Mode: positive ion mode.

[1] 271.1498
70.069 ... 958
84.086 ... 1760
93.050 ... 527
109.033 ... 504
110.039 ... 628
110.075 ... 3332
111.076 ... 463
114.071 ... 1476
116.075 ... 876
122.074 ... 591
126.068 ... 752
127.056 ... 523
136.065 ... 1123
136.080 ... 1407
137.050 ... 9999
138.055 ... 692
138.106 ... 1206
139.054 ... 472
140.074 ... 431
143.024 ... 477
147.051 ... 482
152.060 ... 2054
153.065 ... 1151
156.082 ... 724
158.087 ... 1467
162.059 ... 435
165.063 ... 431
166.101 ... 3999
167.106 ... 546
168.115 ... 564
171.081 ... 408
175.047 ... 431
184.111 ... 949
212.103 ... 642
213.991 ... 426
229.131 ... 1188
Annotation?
Formula: undetermined. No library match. Retention 40 s.

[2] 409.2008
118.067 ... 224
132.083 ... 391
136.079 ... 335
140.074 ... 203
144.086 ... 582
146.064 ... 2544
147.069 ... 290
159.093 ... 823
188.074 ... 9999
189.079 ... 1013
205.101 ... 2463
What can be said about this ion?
Candidate ion formulas, none certain: C17H33N2O7S+, score 0.11. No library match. Retention 127 s.

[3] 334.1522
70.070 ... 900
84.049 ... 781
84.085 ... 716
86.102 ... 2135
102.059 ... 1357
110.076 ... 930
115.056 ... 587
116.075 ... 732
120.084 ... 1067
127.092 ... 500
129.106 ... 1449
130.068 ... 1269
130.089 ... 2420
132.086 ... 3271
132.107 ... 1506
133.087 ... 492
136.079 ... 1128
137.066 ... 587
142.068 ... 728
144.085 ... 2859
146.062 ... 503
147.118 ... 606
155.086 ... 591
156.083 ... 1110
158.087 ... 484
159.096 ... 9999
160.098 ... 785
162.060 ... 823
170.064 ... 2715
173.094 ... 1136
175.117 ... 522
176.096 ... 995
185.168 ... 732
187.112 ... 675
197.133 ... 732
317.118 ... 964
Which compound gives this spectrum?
Formula: undetermined. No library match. Retention 147 s.

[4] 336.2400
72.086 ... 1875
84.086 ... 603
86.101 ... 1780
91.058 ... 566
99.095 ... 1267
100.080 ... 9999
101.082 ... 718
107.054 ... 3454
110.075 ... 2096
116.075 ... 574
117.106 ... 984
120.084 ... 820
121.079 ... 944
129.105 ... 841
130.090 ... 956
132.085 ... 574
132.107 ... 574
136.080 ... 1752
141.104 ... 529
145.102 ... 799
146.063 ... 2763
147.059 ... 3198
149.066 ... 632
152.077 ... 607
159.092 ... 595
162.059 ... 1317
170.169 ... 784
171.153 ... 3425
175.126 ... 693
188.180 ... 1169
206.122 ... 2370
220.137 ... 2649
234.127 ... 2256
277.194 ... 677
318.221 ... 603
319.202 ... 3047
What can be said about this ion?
Formula: undetermined. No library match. Retention 170 s.

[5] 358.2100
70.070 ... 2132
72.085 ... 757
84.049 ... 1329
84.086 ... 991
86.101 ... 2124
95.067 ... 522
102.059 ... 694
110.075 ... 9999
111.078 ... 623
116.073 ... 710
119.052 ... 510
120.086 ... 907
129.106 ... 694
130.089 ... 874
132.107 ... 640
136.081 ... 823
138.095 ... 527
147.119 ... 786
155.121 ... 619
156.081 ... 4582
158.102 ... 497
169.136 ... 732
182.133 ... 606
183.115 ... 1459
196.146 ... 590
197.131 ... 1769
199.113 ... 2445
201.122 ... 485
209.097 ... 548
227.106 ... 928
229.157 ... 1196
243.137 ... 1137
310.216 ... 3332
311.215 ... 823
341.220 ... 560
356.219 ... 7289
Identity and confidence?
Best ion formula, uncertain: C18H29N3NaO3+. Another ion of the same compound would help confirm this. Much of the strong signal is not assigned to this ion. Retention 174 s.

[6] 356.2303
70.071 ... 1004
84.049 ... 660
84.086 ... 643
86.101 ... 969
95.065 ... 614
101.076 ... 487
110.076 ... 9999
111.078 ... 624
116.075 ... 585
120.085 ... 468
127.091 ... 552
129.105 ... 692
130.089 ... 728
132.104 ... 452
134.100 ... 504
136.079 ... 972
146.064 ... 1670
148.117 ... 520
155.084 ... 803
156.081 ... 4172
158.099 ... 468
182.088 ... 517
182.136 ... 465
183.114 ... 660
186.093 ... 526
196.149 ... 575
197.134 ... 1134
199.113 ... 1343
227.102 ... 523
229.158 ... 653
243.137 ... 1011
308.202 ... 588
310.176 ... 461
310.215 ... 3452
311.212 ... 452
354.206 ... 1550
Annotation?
Best ion formula, uncertain: C15H34NO8+. The call may need more than this one scan. Much of the strong signal is not assigned to this ion. Retention 175 s.

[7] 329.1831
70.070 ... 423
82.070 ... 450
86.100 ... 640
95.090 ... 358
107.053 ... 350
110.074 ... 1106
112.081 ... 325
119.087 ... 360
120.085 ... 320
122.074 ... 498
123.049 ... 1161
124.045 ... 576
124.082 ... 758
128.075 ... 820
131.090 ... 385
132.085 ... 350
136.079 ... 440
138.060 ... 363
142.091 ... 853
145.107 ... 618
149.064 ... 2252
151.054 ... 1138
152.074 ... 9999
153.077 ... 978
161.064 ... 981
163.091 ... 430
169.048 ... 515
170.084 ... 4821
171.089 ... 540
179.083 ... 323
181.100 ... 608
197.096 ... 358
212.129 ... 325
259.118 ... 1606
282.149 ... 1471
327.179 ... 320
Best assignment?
Best ion formula, uncertain: C14H25N4O5+. The call may need more than this one scan. Much of the strong signal is not assigned to this ion. Retention 215 s.

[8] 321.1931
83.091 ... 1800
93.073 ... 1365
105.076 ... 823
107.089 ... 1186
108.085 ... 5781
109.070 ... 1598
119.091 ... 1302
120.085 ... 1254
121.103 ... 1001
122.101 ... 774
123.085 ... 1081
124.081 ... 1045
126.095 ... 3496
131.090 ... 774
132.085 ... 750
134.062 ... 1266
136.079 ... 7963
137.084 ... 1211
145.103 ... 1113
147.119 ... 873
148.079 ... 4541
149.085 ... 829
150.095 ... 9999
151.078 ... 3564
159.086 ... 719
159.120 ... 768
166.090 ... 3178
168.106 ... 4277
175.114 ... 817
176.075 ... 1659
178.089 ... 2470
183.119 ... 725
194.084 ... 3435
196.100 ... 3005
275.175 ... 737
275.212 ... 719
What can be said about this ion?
Formula: undetermined. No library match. Retention 254 s.

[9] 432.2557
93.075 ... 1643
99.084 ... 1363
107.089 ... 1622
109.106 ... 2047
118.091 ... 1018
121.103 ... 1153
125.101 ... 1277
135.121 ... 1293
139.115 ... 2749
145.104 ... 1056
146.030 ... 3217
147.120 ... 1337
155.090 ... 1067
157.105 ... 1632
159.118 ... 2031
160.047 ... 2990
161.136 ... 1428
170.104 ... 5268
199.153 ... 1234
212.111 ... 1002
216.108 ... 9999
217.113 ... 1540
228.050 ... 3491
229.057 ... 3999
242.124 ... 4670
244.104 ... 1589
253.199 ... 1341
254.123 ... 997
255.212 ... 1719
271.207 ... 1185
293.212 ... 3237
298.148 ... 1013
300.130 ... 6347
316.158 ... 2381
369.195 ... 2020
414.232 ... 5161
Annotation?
Formula: undetermined. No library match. Retention 282 s.

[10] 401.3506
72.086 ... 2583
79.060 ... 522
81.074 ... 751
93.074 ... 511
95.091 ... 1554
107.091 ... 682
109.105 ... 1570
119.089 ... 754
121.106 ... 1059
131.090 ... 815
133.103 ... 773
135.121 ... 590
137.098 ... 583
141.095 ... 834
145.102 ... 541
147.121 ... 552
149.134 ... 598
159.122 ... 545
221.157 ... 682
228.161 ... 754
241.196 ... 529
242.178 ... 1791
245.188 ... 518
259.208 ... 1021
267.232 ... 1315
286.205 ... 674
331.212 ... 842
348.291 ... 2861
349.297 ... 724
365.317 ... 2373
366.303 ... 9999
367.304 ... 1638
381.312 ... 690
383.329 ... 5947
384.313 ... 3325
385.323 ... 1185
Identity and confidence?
Formula: undetermined. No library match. Retention 285 s.

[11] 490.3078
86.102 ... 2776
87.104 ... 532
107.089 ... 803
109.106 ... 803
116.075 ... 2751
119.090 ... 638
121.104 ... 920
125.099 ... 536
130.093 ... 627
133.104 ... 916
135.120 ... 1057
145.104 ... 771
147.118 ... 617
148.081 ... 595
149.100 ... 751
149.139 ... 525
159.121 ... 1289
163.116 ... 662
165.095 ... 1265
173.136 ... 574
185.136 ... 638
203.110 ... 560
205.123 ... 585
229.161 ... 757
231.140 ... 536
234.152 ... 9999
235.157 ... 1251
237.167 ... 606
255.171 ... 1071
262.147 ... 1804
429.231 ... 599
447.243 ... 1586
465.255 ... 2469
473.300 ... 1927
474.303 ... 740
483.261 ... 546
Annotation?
Formula: undetermined. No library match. Retention 304 s.

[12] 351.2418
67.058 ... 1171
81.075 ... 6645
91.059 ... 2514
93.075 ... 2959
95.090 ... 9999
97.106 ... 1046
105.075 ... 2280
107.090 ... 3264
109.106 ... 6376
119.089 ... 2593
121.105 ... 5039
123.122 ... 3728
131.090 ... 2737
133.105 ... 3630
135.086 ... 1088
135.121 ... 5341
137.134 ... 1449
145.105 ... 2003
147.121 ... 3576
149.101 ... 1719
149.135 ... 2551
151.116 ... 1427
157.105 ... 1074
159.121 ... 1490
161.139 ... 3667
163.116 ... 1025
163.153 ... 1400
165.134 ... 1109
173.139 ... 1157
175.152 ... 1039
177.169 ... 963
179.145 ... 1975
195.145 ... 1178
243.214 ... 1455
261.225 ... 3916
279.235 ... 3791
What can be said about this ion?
Formula: undetermined. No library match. Retention 345 s.

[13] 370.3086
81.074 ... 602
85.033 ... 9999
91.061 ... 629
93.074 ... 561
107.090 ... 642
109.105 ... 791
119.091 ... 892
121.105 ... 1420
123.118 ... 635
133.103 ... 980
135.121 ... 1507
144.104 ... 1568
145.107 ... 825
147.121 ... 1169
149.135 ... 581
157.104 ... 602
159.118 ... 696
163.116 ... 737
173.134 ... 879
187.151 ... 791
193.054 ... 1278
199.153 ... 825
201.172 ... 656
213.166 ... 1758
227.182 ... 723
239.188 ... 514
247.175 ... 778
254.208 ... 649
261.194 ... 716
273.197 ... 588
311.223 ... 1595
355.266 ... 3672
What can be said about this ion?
Formula: undetermined. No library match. Retention 357 s.

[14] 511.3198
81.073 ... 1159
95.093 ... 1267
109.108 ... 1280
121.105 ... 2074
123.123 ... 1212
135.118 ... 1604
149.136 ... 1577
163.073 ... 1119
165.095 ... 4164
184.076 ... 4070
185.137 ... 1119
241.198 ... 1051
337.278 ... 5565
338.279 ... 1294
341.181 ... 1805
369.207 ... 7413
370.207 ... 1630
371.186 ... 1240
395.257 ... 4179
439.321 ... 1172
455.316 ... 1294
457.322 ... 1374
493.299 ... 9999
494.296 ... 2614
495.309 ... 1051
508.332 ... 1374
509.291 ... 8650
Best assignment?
Neutral losses: NH3 to 494.296. Formula: undetermined. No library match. Retention 390 s.

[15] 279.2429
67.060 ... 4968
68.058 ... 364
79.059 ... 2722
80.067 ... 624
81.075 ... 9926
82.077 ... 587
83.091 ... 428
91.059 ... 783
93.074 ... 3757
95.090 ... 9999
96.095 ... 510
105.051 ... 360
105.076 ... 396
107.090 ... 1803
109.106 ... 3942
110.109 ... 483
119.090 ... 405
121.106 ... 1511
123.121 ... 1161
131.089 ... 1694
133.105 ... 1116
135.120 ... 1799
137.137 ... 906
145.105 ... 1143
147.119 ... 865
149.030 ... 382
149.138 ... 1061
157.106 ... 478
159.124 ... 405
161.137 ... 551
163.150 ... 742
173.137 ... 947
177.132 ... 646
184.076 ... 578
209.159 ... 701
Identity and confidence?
Formula: undetermined. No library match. Retention 403 s.

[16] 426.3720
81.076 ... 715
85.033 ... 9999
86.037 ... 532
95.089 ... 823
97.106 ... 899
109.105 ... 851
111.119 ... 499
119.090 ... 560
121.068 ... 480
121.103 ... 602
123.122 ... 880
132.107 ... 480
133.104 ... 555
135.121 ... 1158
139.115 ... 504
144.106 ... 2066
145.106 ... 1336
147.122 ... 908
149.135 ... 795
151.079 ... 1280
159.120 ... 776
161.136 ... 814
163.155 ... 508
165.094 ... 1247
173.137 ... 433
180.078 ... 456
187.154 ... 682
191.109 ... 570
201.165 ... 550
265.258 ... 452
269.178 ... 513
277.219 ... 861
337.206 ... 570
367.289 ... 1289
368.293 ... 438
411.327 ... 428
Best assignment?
Formula: undetermined. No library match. Retention 421 s.

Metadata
Species: Mus musculus
Instrument: impact
Study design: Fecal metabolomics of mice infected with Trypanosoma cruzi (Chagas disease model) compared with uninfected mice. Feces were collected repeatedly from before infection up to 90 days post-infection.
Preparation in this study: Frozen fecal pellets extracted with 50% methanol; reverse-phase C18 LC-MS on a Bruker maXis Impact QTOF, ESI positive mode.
Latitude and longitude as deposited: 32.84 N, 117.26 W
Method: LC-MS C18 positive ESI, maXis Impact
Extract: 50% methanol
Time: day 0 post-infection
Health: healthy
Material: feces
Infection phase: pre
Treatment: uninfected control
Accession: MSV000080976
